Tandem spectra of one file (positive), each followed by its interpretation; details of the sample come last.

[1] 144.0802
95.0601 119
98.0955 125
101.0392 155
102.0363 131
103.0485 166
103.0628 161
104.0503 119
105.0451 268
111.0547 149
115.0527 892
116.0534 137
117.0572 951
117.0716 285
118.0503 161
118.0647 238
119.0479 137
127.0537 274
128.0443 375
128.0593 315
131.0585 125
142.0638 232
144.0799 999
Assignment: Ion formula C10H10N+; adduct and structure open. Eluted at 2.5 min.

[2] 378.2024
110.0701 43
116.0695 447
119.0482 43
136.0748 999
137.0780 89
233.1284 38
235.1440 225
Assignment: Likely Tyr-Val-Pro, CC(C)C(NC(=O)C(N)Cc1ccc(O)cc1)C(=O)N1CCCC1C(=O)O or a close isomer (C19H27N3O5, [M+H]+). Confidence 0.78. Eluted at 2.5 min.
Candidates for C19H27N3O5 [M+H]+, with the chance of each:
- Tyr-Val-Pro, CC(C)C(NC(=O)C(N)Cc1ccc(O)cc1)C(=O)N1CCCC1C(=O)O: 0.78
- not listed: 0.22
Annotated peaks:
- 110.0701 = C5H8N3+
- 116.0695 = C5H10NO2+
- 119.0482 = C8H7O+
- 136.0748 = C8H10NO+

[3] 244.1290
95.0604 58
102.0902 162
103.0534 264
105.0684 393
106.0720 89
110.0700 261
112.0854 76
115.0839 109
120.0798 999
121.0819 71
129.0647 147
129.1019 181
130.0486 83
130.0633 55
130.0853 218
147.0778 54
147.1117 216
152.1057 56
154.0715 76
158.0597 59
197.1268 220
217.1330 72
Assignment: Tentative composition C10H18N3O4+. Confidence 0.63. Eluted at 1.7 min.
Annotated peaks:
- 95.0604 = C5H7N2+
- 102.0902 = C5H12NO+
- 103.0534 = C8H7+
- 105.0684 = C8H9+
- 110.0700 = C5H8N3+
- 112.0854 = C5H10N3+
- 129.0647 = C5H9N2O2+
- 130.0486 = C5H8NO3+
- 130.0633 = C9H8N+
- 130.0853 = C6H12NO2+
- 147.1117 = C6H15N2O2+ (loss of C4H3NO2)
- 152.1057 = C9H14NO+ (loss of CH4N2O3)

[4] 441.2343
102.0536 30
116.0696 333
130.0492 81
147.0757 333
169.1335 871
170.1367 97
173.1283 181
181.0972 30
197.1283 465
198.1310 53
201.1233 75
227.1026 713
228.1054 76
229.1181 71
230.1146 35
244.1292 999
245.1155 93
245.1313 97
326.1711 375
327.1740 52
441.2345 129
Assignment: C20H33N4O7+; most likely C20H32N4O7 as [M+H]+. No structure assigned. This scan alone may not settle the call. Confidence 0.73. Eluted at 1.6 min.
Annotated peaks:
- 116.0696 = C5H10NO2+
- 130.0492 = C5H8NO3+
- 147.0757 = C5H11N2O3+
- 169.1335 = C9H17N2O+
- 173.1283 = C8H17N2O2+
- 197.1283 = C10H17N2O2+
- 201.1233 = C9H17N2O3+
- 229.1181 = C10H17N2O4+
- 245.1155 = C15H17O3+
- 326.1711 = C15H24N3O5+
- 441.2345 = precursor

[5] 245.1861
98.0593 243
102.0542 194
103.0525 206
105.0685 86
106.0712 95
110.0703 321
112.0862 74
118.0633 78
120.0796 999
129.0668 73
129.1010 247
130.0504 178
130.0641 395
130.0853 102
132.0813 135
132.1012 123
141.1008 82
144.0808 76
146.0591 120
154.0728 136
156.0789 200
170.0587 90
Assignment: Fragments with one fitting formula: 102.0542 C4H8NO2+. Candidate ion formulas, none certain: C12H25N2O3+ (85% of fragment height). Eluted at 2.4 min.

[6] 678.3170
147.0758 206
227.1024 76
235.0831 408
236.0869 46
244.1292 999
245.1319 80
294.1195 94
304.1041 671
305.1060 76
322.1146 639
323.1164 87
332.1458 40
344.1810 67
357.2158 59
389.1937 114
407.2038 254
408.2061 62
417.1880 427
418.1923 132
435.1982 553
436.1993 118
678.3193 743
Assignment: Tentative composition C29H44N9O10+. Confidence 0.61. Eluted at 2.3 min.
Annotated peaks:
- 147.0758 = C5H11N2O3+
- 678.3193 = precursor

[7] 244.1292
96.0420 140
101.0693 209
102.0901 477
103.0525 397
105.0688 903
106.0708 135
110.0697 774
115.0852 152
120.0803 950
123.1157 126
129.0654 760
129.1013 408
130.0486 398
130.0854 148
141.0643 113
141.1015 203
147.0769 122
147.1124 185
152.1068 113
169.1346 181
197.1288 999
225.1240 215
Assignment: Tentative composition C10H18N3O4+. Confidence 0.63. Eluted at 1.9 min.
Annotated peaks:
- 96.0420 = C5H6NO+
- 101.0693 = C4H9N2O+
- 102.0901 = C5H12NO+
- 103.0525 = C8H7+
- 105.0688 = C8H9+
- 110.0697 = C5H8N3+
- 115.0852 = C5H11N2O+
- 123.1157 = C9H15+
- 129.0654 = C5H9N2O2+
- 130.0486 = C5H8NO3+
- 130.0854 = C6H12NO2+
- 141.0643 = C6H9N2O2+
- 141.1015 = C7H13N2O+
- 147.0769 = C5H11N2O3+ (loss of C5H7NO)
- 147.1124 = C6H15N2O2+ (loss of C4H3NO2)
- 152.1068 = C9H14NO+ (loss of CH4N2O3)

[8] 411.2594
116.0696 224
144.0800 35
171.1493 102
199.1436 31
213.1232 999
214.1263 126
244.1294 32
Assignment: Likely CC(C)C(N)C(=O)NC(C(=O)N1CCCC1C(=O)N1CCCC1C(=O)O)C(C)C or a close isomer (C20H34N4O5, [M+H]+). Confidence 0.77. Eluted at 2.5 min.
Candidates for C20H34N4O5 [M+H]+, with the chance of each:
- CC(C)C(N)C(=O)NC(C(=O)N1CCCC1C(=O)N1CCCC1C(=O)O)C(C)C: 0.77
- not listed: 0.23
Annotated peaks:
- 116.0696 = C5H10NO2+
- 171.1493 = C9H19N2O+
- 213.1232 = C10H17N2O3+

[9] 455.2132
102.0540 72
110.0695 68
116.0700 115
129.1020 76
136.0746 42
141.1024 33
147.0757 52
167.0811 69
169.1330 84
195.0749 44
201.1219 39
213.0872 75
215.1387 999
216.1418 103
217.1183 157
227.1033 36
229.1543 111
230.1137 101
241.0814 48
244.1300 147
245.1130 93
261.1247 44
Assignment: C20H31N4O8+; most likely C20H30N4O8 as [M+H]+. No structure assigned. Confidence 0.90. Eluted at 2.0 min.
Candidates, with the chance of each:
- CC(C)C(NC(=O)C1CCCN1C(=O)C(CCC(=O)O)NC(=O)C1CCC(=O)N1)C(=O)O as [M+H]+ (in silico): 0.16
- CC(C)C(NC(=O)C1CCCN1C(=O)C(CCC(=O)O)NC(=O)C(N)CCC(=O)O)C(=O)O as [M+H-H2O]+ (in silico): 0.03
- not listed: 0.81
Annotated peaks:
- 102.0540 = C4H8NO2+
- 110.0695 = C5H8N3+
- 116.0700 = C5H10NO2+
- 136.0746 = C8H10NO+
- 147.0757 = C5H11N2O3+
- 167.0811 = C8H11N2O2+
- 169.1330 = C9H17N2O+
- 195.0749 = C9H11N2O3+
- 217.1183 = C9H17N2O4+
- 241.0814 = C10H13N2O5+

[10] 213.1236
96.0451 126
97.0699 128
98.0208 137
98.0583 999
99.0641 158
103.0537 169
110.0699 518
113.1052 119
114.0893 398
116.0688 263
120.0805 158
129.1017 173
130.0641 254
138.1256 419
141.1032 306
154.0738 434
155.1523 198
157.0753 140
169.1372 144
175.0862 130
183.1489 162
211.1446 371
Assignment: Fragments with one fitting formula: 141.1032 C7H13N2O+, 116.0688 C5H10NO2+, 113.1052 C6H13N2+. Eluted at 2.0 min.

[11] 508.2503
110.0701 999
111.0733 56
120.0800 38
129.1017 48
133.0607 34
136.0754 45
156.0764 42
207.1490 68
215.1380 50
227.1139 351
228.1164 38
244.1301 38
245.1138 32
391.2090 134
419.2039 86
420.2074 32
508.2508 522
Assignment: C22H34N7O7+; most likely C22H33N7O7 as [M+H]+. No structure assigned. Confidence 0.89. Eluted at 2.2 min.
Candidates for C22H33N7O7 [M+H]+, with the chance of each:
- CCC(C)C(NC(=O)CNC(=O)C1CCC(=O)N1)C(=O)NC(Cc1cnc[nH]1)C(=O)NC(C)C(=O)O (in silico): 0.21
- not listed: 0.79
Annotated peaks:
- 110.0701 = C5H8N3+
- 136.0754 = C8H10NO+
- 156.0764 = C6H10N3O2+
- 207.1490 = C12H19N2O+
- 391.2090 = C18H27N6O4+
- 508.2508 = precursor

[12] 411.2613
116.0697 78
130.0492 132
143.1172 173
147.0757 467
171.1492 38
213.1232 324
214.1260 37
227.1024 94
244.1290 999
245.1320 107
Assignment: C20H35N4O5+; most likely C20H34N4O5 as [M+H]+. No structure assigned. Confidence 0.81. Eluted at 2.0 min.
Candidates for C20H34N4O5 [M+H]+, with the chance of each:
- CC(C)C(N)C(=O)NC(C(=O)N1CCCC1C(=O)N1CCCC1C(=O)O)C(C)C: 0.16
- not listed: 0.84
Annotated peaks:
- 116.0697 = C5H10NO2+
- 130.0492 = C5H8NO3+
- 143.1172 = C7H15N2O+
- 147.0757 = C5H11N2O3+
- 213.1232 = C10H17N2O3+
- 227.1024 = C10H15N2O4+

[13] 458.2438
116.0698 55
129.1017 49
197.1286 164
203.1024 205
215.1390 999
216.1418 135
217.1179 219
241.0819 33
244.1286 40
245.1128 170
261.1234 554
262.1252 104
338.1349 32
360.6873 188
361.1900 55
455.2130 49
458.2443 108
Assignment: Fragments with one fitting formula: 116.0698 C5H10NO2+. Candidate ion formulas, none certain: C25H36N3O3S+ (90% of fragment height). Eluted at 2.4 min.

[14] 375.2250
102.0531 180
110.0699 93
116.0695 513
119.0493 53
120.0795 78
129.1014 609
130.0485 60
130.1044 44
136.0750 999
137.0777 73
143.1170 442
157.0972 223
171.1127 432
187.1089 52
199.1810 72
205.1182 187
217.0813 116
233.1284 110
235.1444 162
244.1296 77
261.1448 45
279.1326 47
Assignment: Tentative composition C16H31N4O6+. This scan alone may not settle the call. Confidence 0.73. Eluted at 2.0 min.
Annotated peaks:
- 110.0699 = C5H8N3+
- 116.0695 = C5H10NO2+
- 119.0493 = C8H7O+
- 130.0485 = C5H8NO3+
- 136.0750 = C8H10NO+
- 143.1170 = C7H15N2O+
- 157.0972 = C7H13N2O2+
- 171.1127 = C8H15N2O2+
- 199.1810 = C11H23N2O+
- 205.1182 = C8H17N2O4+
- 217.0813 = C8H13N2O5+
- 233.1284 = C13H17N2O2+
- 235.1444 = C13H19N2O2+
- 261.1448 = C11H21N2O5+
- 279.1326 = C14H19N2O4+ (loss of C2H12N2O2)

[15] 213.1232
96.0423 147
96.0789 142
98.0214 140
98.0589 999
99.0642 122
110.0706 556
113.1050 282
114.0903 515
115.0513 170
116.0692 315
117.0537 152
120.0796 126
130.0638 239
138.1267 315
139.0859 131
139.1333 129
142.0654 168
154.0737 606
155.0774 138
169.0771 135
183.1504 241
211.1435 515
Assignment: Tentative composition C10H17N2O3+. May be an in-source fragment. Confidence 0.69. Eluted at 2.1 min.
Annotated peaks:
- 96.0423 = C5H6NO+
- 96.0789 = C6H10N+
- 98.0214 = C4H4NO2+
- 98.0589 = C5H8NO+
- 113.1050 = C6H13N2+
- 114.0903 = C6H12NO+ (loss of C4H5NO2)
- 115.0513 = C4H7N2O2+ (loss of C6H10O)
- 116.0692 = C5H10NO2+ (loss of C5H7NO)
- 117.0537 = C5H9O3+ (loss of C5H8N2)
- 130.0638 = C9H8N+ (loss of CH9NO3)
- 138.1267 = C9H16N+ (loss of CHNO3)
- 139.0859 = C7H11N2O+ (loss of C3H6O2)
- 142.0654 = C10H8N+ (loss of H9NO3)

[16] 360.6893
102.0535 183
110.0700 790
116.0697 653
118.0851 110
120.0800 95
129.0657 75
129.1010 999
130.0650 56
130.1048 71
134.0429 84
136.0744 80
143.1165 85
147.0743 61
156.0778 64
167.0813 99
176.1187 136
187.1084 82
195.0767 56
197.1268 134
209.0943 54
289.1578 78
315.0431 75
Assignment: Fragments with one fitting formula: 118.0851 C5H12NO2+, 116.0697 C5H10NO2+, 102.0535 C4H8NO2+. Eluted at 2.2 min.

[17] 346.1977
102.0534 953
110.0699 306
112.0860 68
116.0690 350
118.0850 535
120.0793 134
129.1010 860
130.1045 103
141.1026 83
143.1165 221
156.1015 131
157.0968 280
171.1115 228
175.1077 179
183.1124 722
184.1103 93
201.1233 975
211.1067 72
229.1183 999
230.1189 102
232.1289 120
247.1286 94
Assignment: Tentatively Glu-Val-Val, CC(C)C(NC(=O)C(NC(=O)C(N)CCC(=O)O)C(C)C)C(=O)O or a related isomer (C15H27N3O6, [M+H]+). Confidence 0.50. Eluted at 2.4 min.
Candidates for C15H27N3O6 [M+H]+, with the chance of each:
- Glu-Val-Val, CC(C)C(NC(=O)C(NC(=O)C(N)CCC(=O)O)C(C)C)C(=O)O: 0.37
- not listed: 0.63
Annotated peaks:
- 102.0534 = C4H8NO2+
- 110.0699 = C5H8N3+
- 112.0860 = C5H10N3+
- 116.0690 = C5H10NO2+
- 118.0850 = C5H12NO2+
- 141.1026 = C7H13N2O+
- 143.1165 = C7H15N2O+
- 156.1015 = C8H14NO2+
- 157.0968 = C7H13N2O2+
- 171.1115 = C8H15N2O2+
- 175.1077 = C7H15N2O3+
- 183.1124 = C9H15N2O2+
- 184.1103 = C13H14N+
- 201.1233 = C9H17N2O3+
- 211.1067 = C10H15N2O3+
- 229.1183 = C10H17N2O4+
- 232.1289 = C9H18N3O4+
- 247.1286 = C10H19N2O5+ (loss of C5H9NO)

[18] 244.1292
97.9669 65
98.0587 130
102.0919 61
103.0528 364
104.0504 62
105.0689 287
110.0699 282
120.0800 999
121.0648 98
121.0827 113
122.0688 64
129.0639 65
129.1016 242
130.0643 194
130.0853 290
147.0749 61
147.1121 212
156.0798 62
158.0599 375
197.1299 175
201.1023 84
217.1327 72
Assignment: Tentative composition C10H18N3O4+. Confidence 0.63. Eluted at 1.6 min.
Annotated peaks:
- 98.0587 = C5H8NO+
- 102.0919 = C5H12NO+
- 103.0528 = C8H7+
- 104.0504 = C7H6N+
- 105.0689 = C8H9+
- 110.0699 = C5H8N3+
- 121.0648 = C8H9O+
- 122.0688 = C6H8N3+
- 129.0639 = C5H9N2O2+
- 130.0643 = C9H8N+
- 130.0853 = C6H12NO2+
- 147.0749 = C5H11N2O3+ (loss of C5H7NO)
- 147.1121 = C6H15N2O2+ (loss of C4H3NO2)

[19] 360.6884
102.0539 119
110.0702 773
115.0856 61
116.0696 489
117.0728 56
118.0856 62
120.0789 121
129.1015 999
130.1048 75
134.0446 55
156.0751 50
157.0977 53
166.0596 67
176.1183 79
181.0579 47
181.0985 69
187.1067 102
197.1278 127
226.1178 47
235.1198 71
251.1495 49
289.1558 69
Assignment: Fragments with one fitting formula: 118.0856 C5H12NO2+, 116.0696 C5H10NO2+, 115.0856 C5H11N2O+, 102.0539 C4H8NO2+. Eluted at 2.3 min.

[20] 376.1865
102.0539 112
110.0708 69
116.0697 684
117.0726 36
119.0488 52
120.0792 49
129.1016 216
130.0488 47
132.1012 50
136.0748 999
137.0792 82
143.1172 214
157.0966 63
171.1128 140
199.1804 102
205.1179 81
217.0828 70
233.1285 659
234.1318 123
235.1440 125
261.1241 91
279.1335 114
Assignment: Tentatively Pro-Tyr-Pro, O=C(NC(Cc1ccc(O)cc1)C(=O)N1CCCC1C(=O)O)C1CCCN1 or a related isomer (C19H25N3O5, [M+H]+). Confidence 0.51. Eluted at 1.9 min.
Candidates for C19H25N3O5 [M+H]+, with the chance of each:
- Pro-Tyr-Pro, O=C(NC(Cc1ccc(O)cc1)C(=O)N1CCCC1C(=O)O)C1CCCN1: 0.43
- Tyr-Pro-Pro, NC(Cc1ccc(O)cc1)C(=O)N1CCCC1C(=O)N1CCCC1C(=O)O: 0.03
- not listed: 0.54
Annotated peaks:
- 102.0539 = C4H8NO2+
- 110.0708 = C5H8N3+
- 116.0697 = C5H10NO2+
- 119.0488 = C8H7O+
- 130.0488 = C5H8NO3+
- 132.1012 = C6H14NO2+
- 136.0748 = C8H10NO+
- 143.1172 = C7H15N2O+
- 157.0966 = C7H13N2O2+
- 171.1128 = C8H15N2O2+
- 205.1179 = C8H17N2O4+
- 279.1335 = C14H19N2O4+ (loss of C5H7NO)

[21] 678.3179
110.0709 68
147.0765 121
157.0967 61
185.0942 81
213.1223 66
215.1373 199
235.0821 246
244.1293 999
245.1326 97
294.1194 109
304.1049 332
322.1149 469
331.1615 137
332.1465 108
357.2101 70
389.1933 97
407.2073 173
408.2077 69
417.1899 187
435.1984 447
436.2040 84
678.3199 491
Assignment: Tentative composition C29H44N9O10+. Confidence 0.61. Eluted at 2.5 min.
Annotated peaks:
- 110.0709 = C5H8N3+
- 147.0765 = C5H11N2O3+
- 157.0967 = C7H13N2O2+
- 185.0942 = C13H13O+
- 213.1223 = C10H17N2O3+
- 678.3199 = precursor

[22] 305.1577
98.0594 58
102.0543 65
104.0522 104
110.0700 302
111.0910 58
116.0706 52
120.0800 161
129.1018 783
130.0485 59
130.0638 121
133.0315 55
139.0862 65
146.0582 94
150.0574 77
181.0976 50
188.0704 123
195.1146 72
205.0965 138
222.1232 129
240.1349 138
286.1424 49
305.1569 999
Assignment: Fragments with one fitting formula: 116.0706 C5H10NO2+, 102.0543 C4H8NO2+. Candidate ion formulas, none certain: C15H21N4O3+ (84% of fragment height). Eluted at 2.4 min.

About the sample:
Species: Photorhabdus or Xenorhabdus
Instrument: impact
Preparation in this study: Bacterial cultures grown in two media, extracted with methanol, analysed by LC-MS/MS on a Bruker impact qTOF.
Sample metadata: extract: methanol; material: bacterial culture extract; method: Bruker impact qTOF LC-MS/MS
Project: PhotoXeno Thai screen
